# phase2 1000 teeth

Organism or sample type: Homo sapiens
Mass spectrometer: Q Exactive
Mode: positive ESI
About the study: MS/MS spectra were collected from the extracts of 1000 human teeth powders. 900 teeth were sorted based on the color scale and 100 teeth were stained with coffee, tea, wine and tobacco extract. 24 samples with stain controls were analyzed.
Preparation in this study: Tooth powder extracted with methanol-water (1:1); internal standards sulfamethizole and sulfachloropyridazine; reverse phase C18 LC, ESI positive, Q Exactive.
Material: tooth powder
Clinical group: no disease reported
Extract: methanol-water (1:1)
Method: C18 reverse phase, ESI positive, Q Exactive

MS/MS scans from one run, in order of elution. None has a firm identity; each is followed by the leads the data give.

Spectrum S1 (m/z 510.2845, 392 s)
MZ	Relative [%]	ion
79.0544	7	C6H7+
81.0700	18	C6H9+
85.1013	13	C6H13+
87.0440	2
87.0804	1
89.0597	12
97.1013	3
99.1169	3
109.0648	43	C7H9O+
111.1164	3
113.0597	100	C6H9O2+
113.1324	1
117.0911	2
133.0859	4
153.0910	6	C9H13O2+
161.0961	2
169.1950	3
175.1329	2
191.1283	2
213.2213	3
247.1330	1
257.2474	1
287.1638	39	C18H23O3+
301.2734	6
447.3472	2
510.2831	3	C30H40NO6+ (precursor)
Annotation: Tentative composition C30H40NO6+. Confidence 0.51.

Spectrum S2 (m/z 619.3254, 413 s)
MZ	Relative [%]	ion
79.0543	2
81.0699	28	C6H9+
83.0855	10	C6H11+
93.0699	4
95.0491	6	C6H7O+
95.0855	6	C7H11+
105.0697	4	C8H9+
107.0853	7	C8H11+
109.0647	10	C7H9O+
109.1011	29	C8H13+
113.0596	100	C6H9O2+
121.1011	7	C9H13+
123.0802	5	C8H11O+
123.1167	74	C9H15+
129.0545	10	C6H9O3+
133.1008	14	C10H13+
135.0804	7	C9H11O+
149.0960	4
151.0756	7	C9H11O2+
151.1117	56	C10H15O+
161.0956	7	C11H13O+
179.1066	6	C11H15O2+
207.1377	12	C13H19O2+
235.1328	19	C14H19O3+
245.1182	1
247.1324	2
255.1363	2
256.1406	2
278.8954	1
279.1560	1
395.1861	12	C24H27O5+
447.3450	3
511.2302	1
523.2332	10	C30H35O8+ loss of C7H12
537.2491	9	C31H37O8+ loss of C6H10
619.3246	78	C37H47O8+ (precursor)
Annotation: Tentative composition C37H47O8+. Confidence 0.85.

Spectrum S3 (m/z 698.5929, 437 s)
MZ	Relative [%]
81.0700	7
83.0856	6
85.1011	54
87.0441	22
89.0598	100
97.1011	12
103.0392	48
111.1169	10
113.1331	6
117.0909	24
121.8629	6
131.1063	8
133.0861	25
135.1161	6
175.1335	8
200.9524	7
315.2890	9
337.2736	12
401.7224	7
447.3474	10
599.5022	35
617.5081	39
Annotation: Small ions: 135.1161 C10H15+, 133.0861 C6H13O3+, 113.1331 C8H17+, 111.1169 C8H15+, 103.0392 C4H7O3+, 97.1011 C7H13+, 89.0598 C4H9O2+, 87.0441 C4H7O2+, 85.1011 C6H13+, 83.0856 C6H11+, 81.0700 C6H9+.

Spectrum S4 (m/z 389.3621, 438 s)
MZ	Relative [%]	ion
83.0856	6	C6H11+
85.1013	100	C6H13+
97.1013	8	C7H13+
99.1167	8	C7H15+
111.1169	3
113.1325	3
117.0910	13	C6H13O2+
125.1323	1
127.1480	2
141.1639	3
184.8889	57
185.8887	3
252.8762	27
253.8775	1
313.3090	1
320.8629	1
Annotation: C23H49O4+; most likely C23H48O4 as [M+H]+. No structure assigned. Confidence 0.86.
Chance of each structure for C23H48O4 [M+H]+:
  CCCCCCCCCCCCCCOCC(C)OCC(C)OCC(C)O, p=0.06
  2-[2-(2-heptadecoxyethoxy)ethoxy]ethanol, CCCCCCCCCCCCCCCCCOCCOCCOCCO, p=0.04
  other, p=0.90
